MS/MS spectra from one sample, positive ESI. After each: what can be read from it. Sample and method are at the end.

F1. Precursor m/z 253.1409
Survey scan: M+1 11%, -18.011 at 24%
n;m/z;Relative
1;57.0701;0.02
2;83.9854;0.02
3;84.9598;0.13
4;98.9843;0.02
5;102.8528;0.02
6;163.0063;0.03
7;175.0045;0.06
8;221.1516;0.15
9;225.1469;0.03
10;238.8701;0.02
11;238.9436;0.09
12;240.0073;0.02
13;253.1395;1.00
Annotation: Losses from the precursor: CO to 225.1469. Small ions: 57.0701 C4H9+. Observed at 729 s. Energy setting: 32.

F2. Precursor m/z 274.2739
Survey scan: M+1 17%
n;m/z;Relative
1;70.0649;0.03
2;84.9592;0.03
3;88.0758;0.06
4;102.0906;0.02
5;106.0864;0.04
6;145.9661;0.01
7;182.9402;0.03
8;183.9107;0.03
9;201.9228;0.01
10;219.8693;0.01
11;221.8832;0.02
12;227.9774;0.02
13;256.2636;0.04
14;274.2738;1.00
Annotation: Tentatively Lauryldiethanolamine, CCCCCCCCCCCCN(CCO)CCO or a related isomer (C16H35NO2, [M+H]+). Observed at 732 s. Energy setting: 32.

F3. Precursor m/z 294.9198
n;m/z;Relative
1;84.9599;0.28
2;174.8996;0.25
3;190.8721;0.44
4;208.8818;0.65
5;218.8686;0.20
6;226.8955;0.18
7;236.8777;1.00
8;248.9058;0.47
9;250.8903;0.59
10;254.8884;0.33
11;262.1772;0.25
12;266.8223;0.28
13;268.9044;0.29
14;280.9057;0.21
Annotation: Reads as inorganic or metal-containing ion. The spectrum may be mixed. Observed at 733 s. Energy setting: 32.

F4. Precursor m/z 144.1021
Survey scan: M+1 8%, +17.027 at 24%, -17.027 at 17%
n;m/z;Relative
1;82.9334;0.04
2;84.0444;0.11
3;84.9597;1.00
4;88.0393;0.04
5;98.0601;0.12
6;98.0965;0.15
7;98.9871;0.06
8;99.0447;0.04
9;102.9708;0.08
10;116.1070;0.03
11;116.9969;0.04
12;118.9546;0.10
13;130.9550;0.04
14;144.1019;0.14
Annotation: The ion is C7H14NO2+. Much of the strong signal is not assigned to this ion. Observed at 733 s. Energy setting: 32.

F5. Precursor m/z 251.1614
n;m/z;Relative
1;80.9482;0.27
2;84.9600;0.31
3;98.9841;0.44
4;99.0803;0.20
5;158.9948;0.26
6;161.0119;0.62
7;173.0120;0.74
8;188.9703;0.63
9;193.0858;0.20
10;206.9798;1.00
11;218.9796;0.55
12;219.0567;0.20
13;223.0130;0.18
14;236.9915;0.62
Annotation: Best ion formula, uncertain: C13H24NaO3+. This ion alone may not settle the call. Much of the strong signal is not assigned to this ion. The spectrum may be mixed. Observed at 732 s. Energy setting: 32.

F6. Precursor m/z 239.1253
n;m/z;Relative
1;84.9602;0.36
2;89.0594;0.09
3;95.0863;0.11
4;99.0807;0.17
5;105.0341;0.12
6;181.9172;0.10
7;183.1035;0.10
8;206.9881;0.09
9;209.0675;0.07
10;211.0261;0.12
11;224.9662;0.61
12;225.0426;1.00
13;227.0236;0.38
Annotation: Reads as siloxane background ion. The spectrum may be mixed. Observed at 729 s. Energy setting: 32.

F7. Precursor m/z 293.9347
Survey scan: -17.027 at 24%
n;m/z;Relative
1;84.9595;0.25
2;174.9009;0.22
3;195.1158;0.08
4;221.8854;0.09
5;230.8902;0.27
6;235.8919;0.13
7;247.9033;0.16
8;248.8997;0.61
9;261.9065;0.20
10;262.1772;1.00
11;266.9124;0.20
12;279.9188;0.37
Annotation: Reads as inorganic or metal-containing ion. Observed at 730 s. Energy setting: 32.

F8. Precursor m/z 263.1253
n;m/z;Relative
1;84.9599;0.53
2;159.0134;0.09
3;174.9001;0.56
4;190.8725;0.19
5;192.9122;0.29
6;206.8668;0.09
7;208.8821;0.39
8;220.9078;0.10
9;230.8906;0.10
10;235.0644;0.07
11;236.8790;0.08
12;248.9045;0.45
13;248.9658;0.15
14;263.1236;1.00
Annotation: Reads as inorganic or metal-containing ion. The spectrum may be mixed. Observed at 730 s. Energy setting: 32.

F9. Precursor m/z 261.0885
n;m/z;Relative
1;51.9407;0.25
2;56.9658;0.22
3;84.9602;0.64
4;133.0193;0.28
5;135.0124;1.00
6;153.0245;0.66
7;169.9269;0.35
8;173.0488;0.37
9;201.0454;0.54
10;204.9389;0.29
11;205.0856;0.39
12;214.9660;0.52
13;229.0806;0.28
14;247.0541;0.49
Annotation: Best ion formula, uncertain: C16H14NaO2+. This ion alone may not settle the call. The spectrum may be mixed. Observed at 733 s. Energy setting: 32.

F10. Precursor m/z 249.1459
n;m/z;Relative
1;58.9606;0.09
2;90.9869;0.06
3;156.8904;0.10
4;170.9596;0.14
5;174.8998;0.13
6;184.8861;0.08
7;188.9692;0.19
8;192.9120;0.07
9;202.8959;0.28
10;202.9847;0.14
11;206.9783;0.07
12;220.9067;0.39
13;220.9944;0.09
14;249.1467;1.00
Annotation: The ion is C13H22NaO3+. This ion alone may not settle the call. Much of the strong signal is not assigned to this ion. The spectrum may be mixed. Observed at 731 s. Energy setting: 32.

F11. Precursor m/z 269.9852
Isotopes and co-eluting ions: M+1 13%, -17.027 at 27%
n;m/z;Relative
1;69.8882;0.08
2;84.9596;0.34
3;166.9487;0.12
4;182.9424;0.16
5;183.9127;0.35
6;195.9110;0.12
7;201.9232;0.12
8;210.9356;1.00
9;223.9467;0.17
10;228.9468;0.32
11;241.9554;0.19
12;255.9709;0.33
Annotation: Reads as inorganic or metal-containing ion. Observed at 728 s. Energy setting: 32.

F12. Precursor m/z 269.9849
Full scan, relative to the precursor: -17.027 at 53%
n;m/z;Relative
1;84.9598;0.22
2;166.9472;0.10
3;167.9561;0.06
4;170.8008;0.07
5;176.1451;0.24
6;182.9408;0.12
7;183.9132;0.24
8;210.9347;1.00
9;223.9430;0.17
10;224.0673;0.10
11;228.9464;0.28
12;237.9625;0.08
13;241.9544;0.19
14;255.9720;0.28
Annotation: Reads as inorganic or metal-containing ion. Observed at 733 s. Energy setting: 32.

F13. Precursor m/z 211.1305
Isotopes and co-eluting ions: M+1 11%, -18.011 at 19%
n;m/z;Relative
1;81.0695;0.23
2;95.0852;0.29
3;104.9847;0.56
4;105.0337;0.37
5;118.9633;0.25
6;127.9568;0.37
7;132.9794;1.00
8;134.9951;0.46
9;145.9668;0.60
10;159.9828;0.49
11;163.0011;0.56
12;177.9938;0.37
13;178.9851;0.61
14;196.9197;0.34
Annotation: Unassigned. Observed at 731 s. Energy setting: 32.

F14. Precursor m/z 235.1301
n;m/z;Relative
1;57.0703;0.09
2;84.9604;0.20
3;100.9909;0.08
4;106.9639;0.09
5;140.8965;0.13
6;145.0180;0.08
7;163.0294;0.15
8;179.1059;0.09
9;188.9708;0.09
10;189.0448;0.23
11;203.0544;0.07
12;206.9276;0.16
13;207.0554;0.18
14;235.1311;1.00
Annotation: Best ion formula, uncertain: C12H20NaO3+. This ion alone may not settle the call. The spectrum may be mixed. Observed at 732 s. Energy setting: 32.

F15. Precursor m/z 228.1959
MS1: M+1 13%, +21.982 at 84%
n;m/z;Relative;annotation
1;67.0544;0.20;C5H7+
2;81.0700;0.32;C6H9+
3;83.0854;0.31;C6H11+
4;95.0856;0.74;C7H11+
5;97.1014;0.20;C7H13+
6;109.1013;0.53;C8H13+
7;133.1005;0.18;C10H13+ (loss of C3H13NO2)
8;168.9250;0.98;
9;175.1484;0.74;C13H19+ (loss of 2 H2O + NH3)
10;185.9278;0.57;
11;186.9356;0.49;
12;193.1590;0.34;C13H21O+ (loss of H2O + NH3)
13;203.9384;1.00;
14;213.9618;0.22;
Annotation: The ion is C13H26NO2+. Observed at 731 s. Energy setting: 32.

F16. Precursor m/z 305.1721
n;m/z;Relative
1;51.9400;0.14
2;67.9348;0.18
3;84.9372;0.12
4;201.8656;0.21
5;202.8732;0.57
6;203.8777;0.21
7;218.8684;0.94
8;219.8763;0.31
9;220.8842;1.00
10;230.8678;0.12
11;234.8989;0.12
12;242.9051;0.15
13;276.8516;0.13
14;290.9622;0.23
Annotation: Best ion formula, uncertain: C16H26NaO4+. This ion alone may not settle the call. Much of the strong signal is not assigned to this ion. The spectrum may be mixed. Observed at 728 s. Energy setting: 32.

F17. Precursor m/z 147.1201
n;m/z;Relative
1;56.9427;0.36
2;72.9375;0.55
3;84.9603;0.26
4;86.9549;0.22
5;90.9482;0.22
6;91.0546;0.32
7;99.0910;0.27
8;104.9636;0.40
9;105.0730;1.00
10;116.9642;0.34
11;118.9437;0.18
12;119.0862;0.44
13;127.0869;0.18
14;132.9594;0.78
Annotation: Losses from the precursor: C3H6 to 105.0730. The spectrum may be mixed. Observed at 728 s. Energy setting: 32.

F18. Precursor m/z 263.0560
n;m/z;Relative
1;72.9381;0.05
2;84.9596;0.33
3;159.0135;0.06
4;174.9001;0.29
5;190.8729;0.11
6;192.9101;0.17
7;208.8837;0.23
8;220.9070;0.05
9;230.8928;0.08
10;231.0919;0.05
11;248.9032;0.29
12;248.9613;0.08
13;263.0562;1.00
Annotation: Reads as inorganic or metal-containing ion. The spectrum may be mixed. Observed at 730 s. Energy setting: 32.

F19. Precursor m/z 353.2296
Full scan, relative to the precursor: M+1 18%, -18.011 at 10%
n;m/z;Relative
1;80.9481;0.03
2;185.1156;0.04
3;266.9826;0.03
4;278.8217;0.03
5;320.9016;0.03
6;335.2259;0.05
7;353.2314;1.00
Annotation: Best ion formula, uncertain: C18H34NaO5+. A better scan would help confirm this. Observed at 730 s. Energy setting: 32.

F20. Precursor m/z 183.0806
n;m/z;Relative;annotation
1;72.9367;0.04;
2;84.9597;0.04;
3;86.9543;0.04;
4;90.9485;0.06;
5;95.0855;0.06;
6;98.9842;0.18;
7;102.9471;0.05;
8;103.9486;0.05;
9;104.9637;0.08;
10;105.0336;1.00;C7H5O+ (loss of C6H6)
11;109.1015;0.05;
12;127.0153;0.12;
13;168.9303;0.05;
14;183.0783;0.33;
Annotation: Tentatively Benzophenone, O=C(c1ccccc1)c1ccccc1 (C13H10O, [M+H]+). The spectrum may be mixed. Observed at 729 s. Energy setting: 32.
Possible structures for C13H10O [M+H]+ (probability): 0.54 Benzophenone, O=C(c1ccccc1)c1ccccc1; 0.08 1-phenylhepta-2,4-diyn-1-one, CCC#CC#CC(=O)c1ccccc1; 0.38 something else

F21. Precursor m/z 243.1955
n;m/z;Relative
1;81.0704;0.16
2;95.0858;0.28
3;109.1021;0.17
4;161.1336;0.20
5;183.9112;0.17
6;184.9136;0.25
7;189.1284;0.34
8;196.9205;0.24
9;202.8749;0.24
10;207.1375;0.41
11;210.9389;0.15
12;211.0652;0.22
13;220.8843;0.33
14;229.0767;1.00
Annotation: Small ions: 95.0858 C7H11+, 81.0704 C6H9+. The spectrum may be mixed. Observed at 732 s. Energy setting: 32.

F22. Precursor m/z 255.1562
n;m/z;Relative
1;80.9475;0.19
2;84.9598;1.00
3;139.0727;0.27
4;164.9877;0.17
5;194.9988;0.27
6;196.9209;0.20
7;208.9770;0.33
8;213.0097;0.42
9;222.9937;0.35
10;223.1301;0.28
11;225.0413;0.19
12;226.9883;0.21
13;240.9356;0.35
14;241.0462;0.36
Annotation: Not annotated. The spectrum may be mixed. Observed at 733 s. Energy setting: 32.

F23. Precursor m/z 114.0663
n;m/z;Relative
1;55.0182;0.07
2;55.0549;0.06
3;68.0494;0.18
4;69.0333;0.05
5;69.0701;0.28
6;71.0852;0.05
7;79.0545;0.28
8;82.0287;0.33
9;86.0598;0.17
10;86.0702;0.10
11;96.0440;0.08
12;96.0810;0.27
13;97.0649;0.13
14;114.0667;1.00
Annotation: Best ion formula, uncertain: C4H8N3O+. The spectrum may be mixed. Observed at 728 s. Energy setting: 32.

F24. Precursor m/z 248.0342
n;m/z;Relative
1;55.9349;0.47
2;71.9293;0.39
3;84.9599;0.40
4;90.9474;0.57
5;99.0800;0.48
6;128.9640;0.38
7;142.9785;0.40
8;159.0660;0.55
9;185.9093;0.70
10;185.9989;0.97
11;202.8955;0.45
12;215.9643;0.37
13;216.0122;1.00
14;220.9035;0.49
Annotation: Reads as inorganic or metal-containing ion. Observed at 731 s. Energy setting: 32.

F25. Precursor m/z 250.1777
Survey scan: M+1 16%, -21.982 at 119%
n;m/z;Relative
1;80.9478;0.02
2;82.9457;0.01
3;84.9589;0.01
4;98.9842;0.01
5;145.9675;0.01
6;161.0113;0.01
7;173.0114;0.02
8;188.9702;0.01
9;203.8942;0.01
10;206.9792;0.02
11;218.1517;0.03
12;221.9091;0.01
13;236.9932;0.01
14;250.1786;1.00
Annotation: The ion is C13H25NNaO2+. This ion alone may not settle the call. Observed at 731 s. Energy setting: 32.

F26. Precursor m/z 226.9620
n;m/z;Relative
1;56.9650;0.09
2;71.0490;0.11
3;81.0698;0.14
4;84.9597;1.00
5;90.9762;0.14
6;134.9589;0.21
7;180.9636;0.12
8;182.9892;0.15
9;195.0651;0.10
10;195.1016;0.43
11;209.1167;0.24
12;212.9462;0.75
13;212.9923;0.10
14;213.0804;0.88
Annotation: Unknown. The spectrum may be mixed. Observed at 730 s. Energy setting: 32.

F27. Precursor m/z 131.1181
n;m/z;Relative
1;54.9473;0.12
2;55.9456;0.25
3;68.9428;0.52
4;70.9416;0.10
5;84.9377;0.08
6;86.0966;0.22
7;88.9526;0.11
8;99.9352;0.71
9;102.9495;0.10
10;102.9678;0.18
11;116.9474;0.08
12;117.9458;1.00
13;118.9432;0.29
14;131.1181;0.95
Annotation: Reads as inorganic or metal-containing ion. The spectrum may be mixed. Observed at 729 s. Energy setting: 32.

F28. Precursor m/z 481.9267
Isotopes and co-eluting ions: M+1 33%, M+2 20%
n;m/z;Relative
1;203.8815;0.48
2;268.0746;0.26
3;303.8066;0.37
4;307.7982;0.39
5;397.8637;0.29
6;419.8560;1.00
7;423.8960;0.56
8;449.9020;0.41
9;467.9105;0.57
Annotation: Reads as inorganic or metal-containing ion. Observed at 730 s. Energy setting: 32.

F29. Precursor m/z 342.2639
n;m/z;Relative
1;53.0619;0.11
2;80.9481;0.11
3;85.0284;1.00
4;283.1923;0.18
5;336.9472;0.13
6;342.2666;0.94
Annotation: Small ions: 85.0284 C4H5O2+. Candidate ion formulas, none certain: C19H36NO4+ 0.18. Observed at 729 s. Energy setting: 32.

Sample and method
Organism or sample type: Homo sapiens
Acquired on: Thermo Q Exactive HF-X Orbitrap
Material: NIST SRM 1950 blood plasma
Run type: standard
Sample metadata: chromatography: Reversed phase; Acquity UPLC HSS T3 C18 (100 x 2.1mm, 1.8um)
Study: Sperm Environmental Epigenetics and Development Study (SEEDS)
